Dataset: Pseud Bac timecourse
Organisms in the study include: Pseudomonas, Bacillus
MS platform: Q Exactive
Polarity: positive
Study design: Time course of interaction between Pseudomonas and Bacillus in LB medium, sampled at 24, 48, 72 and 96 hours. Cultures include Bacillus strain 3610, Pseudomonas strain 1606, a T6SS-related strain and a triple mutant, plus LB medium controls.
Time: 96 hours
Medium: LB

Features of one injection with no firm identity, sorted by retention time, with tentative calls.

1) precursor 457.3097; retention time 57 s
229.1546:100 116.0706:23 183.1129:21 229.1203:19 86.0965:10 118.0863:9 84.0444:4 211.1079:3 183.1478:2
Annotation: Small ions: 118.0863 C5H12NO2+, 116.0706 C5H10NO2+, 86.0965 C5H12N+. Formula: undetermined. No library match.

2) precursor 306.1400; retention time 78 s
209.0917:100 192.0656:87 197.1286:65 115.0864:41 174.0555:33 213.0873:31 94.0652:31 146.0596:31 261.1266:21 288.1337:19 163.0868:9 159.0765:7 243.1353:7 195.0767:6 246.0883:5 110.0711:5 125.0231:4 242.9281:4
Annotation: Small ions: 159.0765 C6H11N2O3+, 115.0864 C5H11N2O+, 94.0652 C6H8N+. Formula: undetermined. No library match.

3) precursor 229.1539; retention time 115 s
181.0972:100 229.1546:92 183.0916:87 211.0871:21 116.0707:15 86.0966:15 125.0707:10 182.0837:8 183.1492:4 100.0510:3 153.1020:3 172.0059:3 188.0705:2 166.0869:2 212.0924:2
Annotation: Likely formula C11H20N2O3 ([M+H]+, ion C11H21N2O3+). Class: Carboxylic acids and derivatives. A better scan would help confirm this. Confidence 0.87.
Fragment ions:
86.0966: C5H12N+ (loss of C6H9NO3)
116.0707: C5H10NO2+ (loss of C6H11NO)
125.0707: C6H9N2O+ (loss of C5H12O2)
181.0972: C9H13N2O2+ (loss of C2H8O)
229.1546: C11H21N2O3+ precursor

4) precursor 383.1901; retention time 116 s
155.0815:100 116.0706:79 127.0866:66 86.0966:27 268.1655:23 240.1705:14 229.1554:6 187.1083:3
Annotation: Small ions: 155.0815 C7H11N2O2+, 127.0866 C6H11N2O+, 116.0706 C5H10NO2+, 86.0966 C5H12N+. Commonly read as 86.0966 (leucine or isoleucine immonium), though other structures fit. Tentative formulas, best first: C15H28N4NaO6+ 0.08. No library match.

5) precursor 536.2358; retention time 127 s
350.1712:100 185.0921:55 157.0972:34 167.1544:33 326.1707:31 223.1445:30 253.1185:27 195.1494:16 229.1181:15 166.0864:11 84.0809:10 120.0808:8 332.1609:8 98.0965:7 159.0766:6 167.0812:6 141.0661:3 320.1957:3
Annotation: Ion formula probably C24H34N5O9+. Confidence 0.51.
Fragment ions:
84.0809: C5H10N+
98.0965: C6H12N+
120.0808: C8H10N+
157.0972: C7H13N2O2+
159.0766: C6H11N2O3+
166.0864: C9H12NO2+
167.0812: C8H11N2O2+
167.1544: C10H19N2+
185.0921: C8H13N2O3+
195.1494: C11H19N2O+
223.1445: C12H19N2O2+
229.1181: C10H17N2O4+
253.1185: C12H17N2O4+
326.1707: C15H24N3O5+
332.1609: C17H22N3O4+
350.1712: C17H24N3O5+ (loss of C7H10N2O4)

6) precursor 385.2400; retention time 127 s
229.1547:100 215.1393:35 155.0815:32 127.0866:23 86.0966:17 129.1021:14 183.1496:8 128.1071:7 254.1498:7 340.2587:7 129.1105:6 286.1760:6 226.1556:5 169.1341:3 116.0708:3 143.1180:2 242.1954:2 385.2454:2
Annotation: Small ions: 155.0815 C7H11N2O2+, 128.1071 C7H14NO+, 127.0866 C6H11N2O+, 86.0966 C5H12N+. Commonly read as 86.0966 (leucine or isoleucine immonium), though other structures fit. Formula: undetermined. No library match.

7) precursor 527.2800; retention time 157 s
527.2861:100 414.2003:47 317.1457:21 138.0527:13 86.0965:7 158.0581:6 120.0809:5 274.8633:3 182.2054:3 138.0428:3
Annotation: Small ions: 120.0809 C8H10N+, 86.0965 C5H12N+. Formula: undetermined. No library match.

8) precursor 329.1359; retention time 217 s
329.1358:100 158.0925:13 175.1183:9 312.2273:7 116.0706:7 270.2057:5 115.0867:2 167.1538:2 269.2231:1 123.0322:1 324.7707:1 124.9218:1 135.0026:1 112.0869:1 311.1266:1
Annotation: Small ions: 167.1538 C10H19N2+, 158.0925 C6H12N3O2+, 116.0706 C5H10NO2+, 115.0867 C5H11N2O+, 112.0869 C5H10N3+. Formula: undetermined. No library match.
